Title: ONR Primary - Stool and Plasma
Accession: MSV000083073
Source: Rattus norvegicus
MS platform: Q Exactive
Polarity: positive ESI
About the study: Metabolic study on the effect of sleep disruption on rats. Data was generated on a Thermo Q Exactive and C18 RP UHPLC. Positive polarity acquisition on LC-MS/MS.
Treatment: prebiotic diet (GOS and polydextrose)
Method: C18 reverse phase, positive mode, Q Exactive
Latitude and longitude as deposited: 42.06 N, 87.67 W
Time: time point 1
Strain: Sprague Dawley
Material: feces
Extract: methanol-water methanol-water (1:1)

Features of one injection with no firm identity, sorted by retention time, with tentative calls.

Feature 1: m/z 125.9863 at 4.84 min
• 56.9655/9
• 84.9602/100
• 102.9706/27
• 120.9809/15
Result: Probably not a sample metabolite as such: calcium adduct ion, CaC3H4NO2+.

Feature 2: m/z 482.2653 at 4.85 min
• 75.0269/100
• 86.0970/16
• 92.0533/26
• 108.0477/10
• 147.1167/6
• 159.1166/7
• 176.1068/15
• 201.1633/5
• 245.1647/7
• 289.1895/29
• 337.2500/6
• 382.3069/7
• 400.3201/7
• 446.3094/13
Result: Fragments with one fitting formula: 159.1166 C12H15+, 147.1167 C11H15+, 86.0970 C5H12N+. Commonly read as 86.0970 (leucine or isoleucine immonium), though other structures fit. No confident formula. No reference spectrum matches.

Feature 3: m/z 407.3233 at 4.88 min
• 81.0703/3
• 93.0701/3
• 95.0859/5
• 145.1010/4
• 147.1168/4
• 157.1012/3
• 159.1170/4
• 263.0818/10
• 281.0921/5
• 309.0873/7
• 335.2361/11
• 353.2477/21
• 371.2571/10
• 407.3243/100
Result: The ion is C22H44N2NaO3+. This ion alone may not settle the call.

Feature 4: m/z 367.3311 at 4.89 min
• 72.0814/61 "C4H10N+"
• 95.0854/5 "C7H11+"
• 135.8791/5
• 184.9228/5
• 222.0282/7
• 332.2898/5
• 350.3053/72 "C22H40NO2+ (NH3 lost)"
• 351.3062/9
• 367.3318/100 "C22H43N2O2+ (precursor)"
Result: Tentatively the lipid FA 18:2;O amide of putrescine (C22H42N2O2, [M+H]+).

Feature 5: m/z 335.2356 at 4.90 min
• 107.0857/4 "C8H11+"
• 123.0806/7 "C8H11O+"
• 145.1010/7 "C11H13+"
• 157.1010/5 "C12H13+"
• 159.1169/12 "C12H15+"
• 169.1015/5 "C13H13+"
• 171.1171/4 "C13H15+"
• 189.1262/5
• 211.1469/9
• 225.1635/6 "C17H21+"
• 227.1429/5 "C16H19O+"
• 241.1609/4
• 317.2257/14 "C24H29+ (H2O lost)"
• 335.2371/100 "C24H31O+ (precursor)"
Result: Tentative composition C24H31O+. A better scan would help confirm this.

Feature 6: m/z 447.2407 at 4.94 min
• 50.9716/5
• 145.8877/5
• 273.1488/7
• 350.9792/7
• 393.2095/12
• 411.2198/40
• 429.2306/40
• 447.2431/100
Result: Mass differences fit H2O to 429.2306, 2 H2O to 411.2198, 3 H2O to 393.2095. Ranked ion formulas (unconfirmed): C25H36ClN2O3+, score 0.35. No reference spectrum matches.

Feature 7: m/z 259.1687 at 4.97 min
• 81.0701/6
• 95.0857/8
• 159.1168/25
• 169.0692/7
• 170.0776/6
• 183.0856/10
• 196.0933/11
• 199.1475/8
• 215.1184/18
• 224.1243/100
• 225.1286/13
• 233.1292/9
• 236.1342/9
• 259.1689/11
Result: Tentative composition C17H23O2+. A better scan would help confirm this. Some main peaks are unassigned, so the spectrum may be mixed.

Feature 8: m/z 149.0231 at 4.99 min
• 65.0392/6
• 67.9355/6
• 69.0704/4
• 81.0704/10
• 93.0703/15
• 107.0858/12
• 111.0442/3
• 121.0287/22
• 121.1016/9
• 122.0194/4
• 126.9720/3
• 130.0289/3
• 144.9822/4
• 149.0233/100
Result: Tentative composition C8H5O3+.

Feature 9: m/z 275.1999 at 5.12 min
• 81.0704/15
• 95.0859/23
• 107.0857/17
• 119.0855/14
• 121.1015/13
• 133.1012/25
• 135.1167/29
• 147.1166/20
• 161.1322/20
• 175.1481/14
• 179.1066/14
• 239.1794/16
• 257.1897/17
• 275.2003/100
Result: Mass differences fit H2O to 257.1897, 2 H2O to 239.1794. Fragments with one fitting formula: 161.1322 C12H17+, 147.1166 C11H15+, 135.1167 C10H15+, 133.1012 C10H13+, 121.1015 C9H13+, 119.0855 C9H11+, 107.0857 C8H11+, 95.0859 C7H11+, 81.0704 C6H9+. No confident formula. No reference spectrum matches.

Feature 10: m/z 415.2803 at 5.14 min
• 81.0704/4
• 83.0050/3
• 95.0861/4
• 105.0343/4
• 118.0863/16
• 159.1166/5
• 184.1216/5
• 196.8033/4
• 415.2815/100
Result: Tentative composition C24H40NaO4+. A better scan would help confirm this.

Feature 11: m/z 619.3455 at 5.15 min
• 148.0730/20 "C7H11NNaO+"
• 184.0738/2
• 202.0837/81 "C10H13NNaO2+"
• 203.0874/4
• 315.1675/100
• 316.1717/6
• 327.1670/20
Result: [M+Na]+ of C33H48N4O6, probably Stercobilinogen, CCC1C(=O)NC(Cc2[nH]c(Cc3[nH]c(CC4NC(=O)C(C)C4CC)c(C)c3CCC(=O)O)c(CCC(=O)O)c2C)C1C.
Chance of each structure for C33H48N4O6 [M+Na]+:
- Stercobilinogen, CCC1C(=O)NC(Cc2[nH]c(Cc3[nH]c(CC4NC(=O)C(C)C4CC)c(C)c3CCC(=O)O)c(CCC(=O)O)c2C)C1C: 0.77
- not listed: 0.23

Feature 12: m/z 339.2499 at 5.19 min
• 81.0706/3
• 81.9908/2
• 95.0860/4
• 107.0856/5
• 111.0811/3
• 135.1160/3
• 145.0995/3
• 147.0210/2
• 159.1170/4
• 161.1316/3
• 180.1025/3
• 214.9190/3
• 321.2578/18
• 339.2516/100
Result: Tentative composition C18H36NaO4+. The call may need more than this one scan.

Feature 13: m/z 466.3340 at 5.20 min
• 70.0691/7
• 75.0269/100 "C3H7S+"
• 76.0264/6
• 92.0534/28 "C3H10NS+"
• 95.0858/9 "C7H11+"
• 110.9847/7
• 119.0855/8 "C9H11+"
• 126.0222/15 "C2H8NO3S+"
• 161.1321/7 "C12H17+"
• 168.1104/7
• 253.3141/7
• 321.2548/10
• 430.3129/25 "C27H44NOS+ (2 H2O lost)"
Result: [M+H]+ of C27H47NO3S; a weak lead is CSCCNC(=O)CCC(C)C1CCC2C3C(O)CC4CC(O)CCC4(C)C3CCC12C or something close to it. Class: Steroids and steroid derivatives.
Chance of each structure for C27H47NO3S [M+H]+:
- CSCCNC(=O)CCC(C)C1CCC2C3C(O)CC4CC(O)CCC4(C)C3CCC12C: 0.19
- CSCCNC(=O)CCC(C)C1CCC2C3CCC4CC(O)CCC4(C)C3CC(O)C12C: 0.08
- CSCCNC(=O)CCC(C)C1CCC2C3CC(O)C4CC(O)CCC4(C)C3CCC12C (in silico): 0.05
- not listed: 0.68

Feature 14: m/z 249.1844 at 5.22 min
• 79.0551/12 "C6H7+"
• 95.0857/8 "C7H11+"
• 107.0862/13 "C8H11+"
• 121.1015/18 "C9H13+"
• 123.0442/100 "C7H7O2+"
• 137.0599/13 "C8H9O2+"
• 137.0961/10 "C9H13O+"
• 149.0594/31 "C9H9O2+"
• 163.0752/22 "C10H11O2+ (C6H14 lost)"
• 203.9372/7
• 244.8740/6
• 249.1846/28 "C16H25O2+ (precursor)"
Result: [M+H]+ of C16H24O2; a weak lead is 4-dec-9-enylbenzene-1,2-diol, C=CCCCCCCCCc1ccc(O)c(O)c1 or something close to it. Class: Phenols.
Chance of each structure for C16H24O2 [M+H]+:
- 4-dec-9-enylbenzene-1,2-diol, C=CCCCCCCCCc1ccc(O)c(O)c1: 0.58
- CCCCCC=CCCCc1cc(O)cc(O)c1 (in silico): 0.03
- not listed: 0.39

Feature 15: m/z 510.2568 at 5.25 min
• 62.0639/6
• 86.0970/7 "C5H12N+"
• 138.0523/17 "C5H9NNaO2+"
• 251.1364/9 "C11H20N2NaO3+"
• 254.1147/15
• 300.1214/16 "C15H19NNaO4+"
• 413.2043/38 "C21H30N2NaO5+ (C5H7NO lost)"
• 467.4653/7
• 510.2560/100 "C26H37N3NaO6+ (precursor)"
Result: Likely formula C26H37N3O6 ([M+Na]+, ion C26H37N3NaO6+).
